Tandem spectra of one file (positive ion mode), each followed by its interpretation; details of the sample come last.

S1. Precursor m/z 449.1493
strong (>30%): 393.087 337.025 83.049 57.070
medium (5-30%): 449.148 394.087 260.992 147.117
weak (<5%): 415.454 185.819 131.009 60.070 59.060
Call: Losses from the precursor: C4H8 to 393.087. Fragment formulas: 393.087 C15H23O8P2+, 337.025 C11H15O8P2+, 83.049 C5H7O+, 57.070 C4H9+. Tentatively CC(C)(C)c1ccc(OP2(=O)OCC3(COP(=O)(O)OC3)CO2)c(C(C)(C)C)c1 (C19H30O8P2, [M+H]+). Confidence 0.52. It comes off at 2.3 min.
Possible structures for C19H30O8P2 [M+H]+ (probability): CC(C)(C)c1ccc(OP2(=O)OCC3(COP(=O)(O)OC3)CO2)c(C(C)(C)C)c1 52% | other 48%

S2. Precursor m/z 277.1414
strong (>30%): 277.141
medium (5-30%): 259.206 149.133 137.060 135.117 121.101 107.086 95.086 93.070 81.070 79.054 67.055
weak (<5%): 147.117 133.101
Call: Fragments: 135.117 C10H15+, 93.070 C7H9+. Ion C14H22NaO4+, likely [M+Na]+ of C14H22O4; structure open. Confidence 0.88. It comes off at 2.3 min.

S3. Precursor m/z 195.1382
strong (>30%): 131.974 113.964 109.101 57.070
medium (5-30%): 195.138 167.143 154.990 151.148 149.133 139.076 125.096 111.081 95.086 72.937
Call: Losses from the precursor: CO to 167.143, CH2O2 to 149.133, C4H8 to 139.076. Assigned ions: 109.101 C8H13+, 57.070 C4H9+. Tentative composition C12H19O2+. Much of the strong signal is not assigned to this ion. It comes off at 2.3 min.

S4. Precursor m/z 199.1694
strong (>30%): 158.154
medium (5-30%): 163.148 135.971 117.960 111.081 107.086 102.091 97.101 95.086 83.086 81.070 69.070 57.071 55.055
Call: Losses from the precursor: 2 H2O to 163.148. Assigned ions: 163.148 C12H19+, 83.086 C6H11+. Ion C12H23O2+, likely [M+H]+ of C12H22O2; structure open. Much of the strong signal is not assigned to this ion. It comes off at 2.4 min.

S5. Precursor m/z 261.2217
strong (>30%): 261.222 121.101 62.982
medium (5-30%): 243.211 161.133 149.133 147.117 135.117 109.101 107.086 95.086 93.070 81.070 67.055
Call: Losses from the precursor: H2O to 243.211. Fragment formulas: 243.211 C18H27+, 135.117 C10H15+, 121.101 C9H13+, 95.086 C7H11+. Composition C18H29O+; not identified further. Confidence 1.00. It comes off at 2.4 min.

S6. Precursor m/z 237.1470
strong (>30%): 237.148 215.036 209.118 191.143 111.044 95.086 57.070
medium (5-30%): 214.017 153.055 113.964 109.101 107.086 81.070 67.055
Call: Tentative composition C12H22NaO3+. Another ion of the same compound would help confirm this. It comes off at 2.4 min.

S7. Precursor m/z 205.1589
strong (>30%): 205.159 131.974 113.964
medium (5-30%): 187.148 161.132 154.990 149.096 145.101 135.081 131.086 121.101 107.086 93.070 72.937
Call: Losses from the precursor: H2O to 187.148, C4H8 to 149.096. Main product ions: 187.148 C14H19+, 149.096 C10H13O+, 145.101 C11H13+, 135.081 C9H11O+, 121.101 C9H13+, 93.070 C7H9+. Composition C14H21O+; not identified further. Much of the strong signal is not assigned to this ion. It comes off at 2.4 min.

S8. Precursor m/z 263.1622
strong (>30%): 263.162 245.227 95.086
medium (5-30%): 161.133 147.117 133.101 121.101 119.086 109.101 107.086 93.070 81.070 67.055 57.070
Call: Fragment formulas: 121.101 C9H13+, 119.086 C9H11+, 109.101 C8H13+, 95.086 C7H11+, 81.070 C6H9+, 67.055 C5H7+. Tentative composition C14H24NaO3+. Confidence 0.72. It comes off at 2.4 min.

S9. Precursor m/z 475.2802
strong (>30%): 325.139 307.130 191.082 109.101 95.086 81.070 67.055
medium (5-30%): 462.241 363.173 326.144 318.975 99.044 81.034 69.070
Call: Small ions: 95.086 C7H11+, 81.070 C6H9+, 67.055 C5H7+. Formula candidates: C26H39N2O6+ (82% of fragment height). It comes off at 2.4 min.

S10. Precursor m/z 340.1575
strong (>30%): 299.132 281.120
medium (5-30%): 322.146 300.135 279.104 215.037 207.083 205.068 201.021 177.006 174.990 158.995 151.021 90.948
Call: Likely iron adduct ion: FeC17H29N2Na+. Confidence 0.73. It comes off at 2.5 min.

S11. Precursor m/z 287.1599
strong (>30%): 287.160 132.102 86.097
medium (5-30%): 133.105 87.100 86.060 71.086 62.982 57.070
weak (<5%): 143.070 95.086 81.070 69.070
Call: Small ions: 132.102 C6H14NO2+, 86.097 C5H12N+, 71.086 C5H11+. Possible markers: 86.097 (leucine or isoleucine immonium). Formula candidates: C13H23N2O5+ (71% of fragment height). It comes off at 2.5 min.

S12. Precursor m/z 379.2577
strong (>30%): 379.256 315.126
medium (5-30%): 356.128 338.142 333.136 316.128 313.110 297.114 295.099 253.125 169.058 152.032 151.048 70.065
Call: Composition C19H36N2NaO4+; not identified further. Another ion of the same compound would help confirm this. Much of the strong signal is not assigned to this ion. It comes off at 2.5 min.

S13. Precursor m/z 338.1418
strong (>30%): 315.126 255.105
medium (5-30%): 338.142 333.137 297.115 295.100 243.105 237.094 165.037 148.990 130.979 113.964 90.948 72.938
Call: Unknown. It comes off at 2.5 min.

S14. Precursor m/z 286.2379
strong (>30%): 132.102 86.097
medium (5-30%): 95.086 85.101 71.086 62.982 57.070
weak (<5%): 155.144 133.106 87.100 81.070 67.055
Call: Assigned ions: 132.102 C6H14NO2+, 95.086 C7H11+, 86.097 C5H12N+, 85.101 C6H13+, 71.086 C5H11+, 57.070 C4H9+. [M+H]+ of C16H31NO3; a weak lead is 2-(decanoylamino)hexanoic acid, CCCCCCCCCC(=O)NC(CCCC)C(=O)O or something close to it. Confidence 0.51. It comes off at 2.5 min.
Possible structures for C16H31NO3 [M+H]+ (probability): Leu-C10:0, CCCCCCCCCC(=O)NC(CC(C)C)C(=O)O 30% | 2-(decanoylamino)hexanoic acid, CCCCCCCCCC(=O)NC(CCCC)C(=O)O 4% | 2-(decanoylamino)-3-methylpentanoic acid, CCCCCCCCCC(=O)NC(C(=O)O)C(C)CC (in silico) 3% | other 63%

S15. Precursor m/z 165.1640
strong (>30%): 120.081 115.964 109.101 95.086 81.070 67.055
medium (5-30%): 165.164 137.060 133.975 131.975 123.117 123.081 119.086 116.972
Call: Losses from the precursor: C3H6 to 123.117, C4H8 to 109.101. Small ions: 109.101 C8H13+, 95.086 C7H11+, 81.070 C6H9+. It comes off at 2.5 min.

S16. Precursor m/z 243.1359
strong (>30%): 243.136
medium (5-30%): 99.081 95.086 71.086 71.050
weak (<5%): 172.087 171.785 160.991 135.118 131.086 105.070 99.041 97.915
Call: Small ions: 99.081 C6H11O+, 71.086 C5H11+, 71.050 C4H7O+. Formula candidates: C14H20NaO2+ (67% of fragment height). It comes off at 2.5 min.

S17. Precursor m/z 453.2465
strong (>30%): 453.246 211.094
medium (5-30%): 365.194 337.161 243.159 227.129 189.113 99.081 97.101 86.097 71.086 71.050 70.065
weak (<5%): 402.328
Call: Small ions: 99.081 C6H11O+, 86.097 C5H12N+, 71.050 C4H7O+. Possible markers: 86.097 (leucine or isoleucine immonium). It comes off at 2.5 min.

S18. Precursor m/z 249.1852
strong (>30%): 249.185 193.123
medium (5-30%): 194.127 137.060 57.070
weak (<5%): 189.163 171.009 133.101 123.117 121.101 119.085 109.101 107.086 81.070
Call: Losses from the precursor: C4H8 to 193.123. Fragment formulas: 193.123 C12H17O2+, 137.060 C8H9O2+, 57.070 C4H9+. [M+H]+ of C16H24O2, probably 3',5'-Bis(tert-butyl)-4'-hydroxyacetophenone, CC(=O)c1cc(C(C)(C)C)c(O)c(C(C)(C)C)c1. Confidence 0.72. It comes off at 2.6 min.
Possible structures for C16H24O2 [M+H]+ (probability): 3',5'-Bis(tert-butyl)-4'-hydroxyacetophenone, CC(=O)c1cc(C(C)(C)C)c(O)c(C(C)(C)C)c1 72% | 1-(3,5-ditert-butyl-2-hydroxyphenyl)ethanone, CC(=O)c1cc(C(C)(C)C)cc(C(C)(C)C)c1O 3% | 7-tert-butyl-2,2,8-trimethyl-3,4-dihydrochromen-6-ol, Cc1c2c(cc(O)c1C(C)(C)C)CCC(C)(C)O2 3% | other 22%

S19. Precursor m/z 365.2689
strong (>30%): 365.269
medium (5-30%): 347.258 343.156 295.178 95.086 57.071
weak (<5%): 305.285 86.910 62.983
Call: Losses from the precursor: H2O to 347.258. Assigned ions: 347.258 C22H35O3+, 95.086 C7H11+, 57.071 C4H9+. Ion C22H37O4+, likely [M+H]+ of C22H36O4; structure open. Confidence 0.78. It comes off at 2.6 min.
Possible structures for C22H36O4 [M+H]+ (probability): 2,4-dihydroxy-6-pentadecylbenzoic acid, CCCCCCCCCCCCCCCc1cc(O)cc(O)c1C(=O)O 30% | CC(C)CCC1=C(O)C(C)(CCC(C)C)C(=O)C(C(=O)CC(C)C)=C1O 9% | 2,3-dihydroxy-4,5,6-tripentylbenzoic acid, CCCCCc1c(O)c(O)c(C(=O)O)c(CCCCC)c1CCCCC 8% | other 53%

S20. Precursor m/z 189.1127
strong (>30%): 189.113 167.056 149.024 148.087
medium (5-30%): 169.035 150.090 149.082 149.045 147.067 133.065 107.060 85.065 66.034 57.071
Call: Losses from the precursor: C3H6 to 147.067. Small ions: 149.082 C7H9N4+, 148.087 C8H10N3+, 107.060 C6H7N2+. It comes off at 2.7 min.

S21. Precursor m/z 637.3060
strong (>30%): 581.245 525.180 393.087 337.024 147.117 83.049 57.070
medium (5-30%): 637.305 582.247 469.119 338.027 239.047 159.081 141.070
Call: Losses from the precursor: C4H8 to 581.245. Assigned ions: 581.245 C29H43O8P2+, 337.024 C11H15O8P2+. Tentative composition C33H51O8P2+. Confidence 0.66. It comes off at 2.7 min.
Possible structures for C33H50O8P2 [M+H]+ (probability): CC(C)(C)c1ccc(OP2(=O)OCC3(CO2)COP(=O)(Oc2ccc(C(C)(C)C)cc2C(C)(C)C)OC3)c(C(C)(C)C)c1 49% | other 51%

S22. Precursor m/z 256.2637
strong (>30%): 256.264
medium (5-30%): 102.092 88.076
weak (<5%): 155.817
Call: Fragments: 102.092 C5H12NO+, 88.076 C4H10NO+. Ion C16H34NO+, likely [M+H]+ of C16H33NO; structure open. Confidence 0.85. It comes off at 2.8 min.
Possible structures for C16H33NO [M+H]+ (probability): Palmitamide, CCCCCCCCCCCCCCCC(N)=O 34% | 4-Dodecylmorpholine, CCCCCCCCCCCCN1CCOCC1 10% | N-(12-methyltridecyl)acetamide, CC(=O)NCCCCCCCCCCCC(C)C 5% | N-methylpentadecanamide, CCCCCCCCCCCCCCC(=O)NC 3% | other 48%

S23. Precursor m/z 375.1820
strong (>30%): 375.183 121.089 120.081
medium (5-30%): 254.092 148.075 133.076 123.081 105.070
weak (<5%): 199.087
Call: Ion C22H23N4O2+, likely [M+H]+ of C22H22N4O2; structure open. Confidence 0.95. It comes off at 2.8 min.
Possible structures for C22H22N4O2 [M+H]+ (probability): 4,6-bis[(2,4-dimethylphenyl)diazenyl]benzene-1,3-diol, Cc1ccc(N=Nc2cc(N=Nc3ccc(C)cc3C)c(O)cc2O)c(C)c1 10% | Cc1ccc(NN=c2ccc(=O)c(=NNc3ccc(C)cc3C)c2=O)c(C)c1 10% | other 80%

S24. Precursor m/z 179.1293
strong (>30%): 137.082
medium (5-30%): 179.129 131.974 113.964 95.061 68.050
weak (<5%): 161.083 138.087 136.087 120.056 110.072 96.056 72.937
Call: Losses from the precursor: C3H6 to 137.082. Ion C9H15N4+, likely [M+H]+ of C9H14N4; structure open. Confidence 0.75. It comes off at 2.9 min.

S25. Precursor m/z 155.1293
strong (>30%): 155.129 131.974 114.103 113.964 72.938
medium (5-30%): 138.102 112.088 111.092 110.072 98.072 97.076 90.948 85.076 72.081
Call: Losses from the precursor: NH3 to 138.102, C2H7N to 110.072. Fragments: 138.102 C7H12N3+, 114.103 C5H12N3+, 112.088 C5H10N3+, 97.076 C5H9N2+. Composition C7H15N4+; not identified further. Confidence 1.00. It comes off at 2.9 min.

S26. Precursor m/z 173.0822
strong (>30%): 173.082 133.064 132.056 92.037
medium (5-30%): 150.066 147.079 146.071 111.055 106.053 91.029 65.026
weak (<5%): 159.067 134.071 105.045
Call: Tentative composition C9H9N4+. This spectrum alone may not be enough to confirm it. Confidence 0.84. It comes off at 3.2 min.

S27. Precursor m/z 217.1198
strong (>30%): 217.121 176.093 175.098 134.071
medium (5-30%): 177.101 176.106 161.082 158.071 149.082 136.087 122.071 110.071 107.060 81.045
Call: Fragment formulas: 176.093 C8H10N5+, 175.098 C9H11N4+, 149.082 C7H9N4+, 136.087 C7H10N3+, 134.071 C7H8N3+, 110.071 C5H8N3+. Tentative composition C10H13N6+. Confidence 0.81. It comes off at 3.4 min.

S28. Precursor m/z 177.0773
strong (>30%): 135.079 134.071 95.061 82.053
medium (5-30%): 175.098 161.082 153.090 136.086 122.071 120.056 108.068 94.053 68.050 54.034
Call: Losses from the precursor: HNCO to 134.071. Assigned ions: 134.071 C7H8N3+, 95.061 C5H7N2+. Tentative composition C8H9N4O+. Confidence 0.85. It comes off at 5.3 min.

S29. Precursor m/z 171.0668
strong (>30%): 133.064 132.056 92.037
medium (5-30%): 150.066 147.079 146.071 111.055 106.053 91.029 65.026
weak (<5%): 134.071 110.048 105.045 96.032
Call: Tentative composition C9H7N4+. Another ion of the same compound would help confirm this. It comes off at 5.4 min.

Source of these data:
Species named by the depositors: Bacteria
MS platform: Q Exactive
Study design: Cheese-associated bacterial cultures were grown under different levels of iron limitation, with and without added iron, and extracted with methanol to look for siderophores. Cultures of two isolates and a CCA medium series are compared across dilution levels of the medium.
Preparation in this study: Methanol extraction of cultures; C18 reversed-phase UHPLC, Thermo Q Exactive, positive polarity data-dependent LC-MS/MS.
Treatment: iron added
Strain: JB232
Title: Cheese culture extracts 20190516
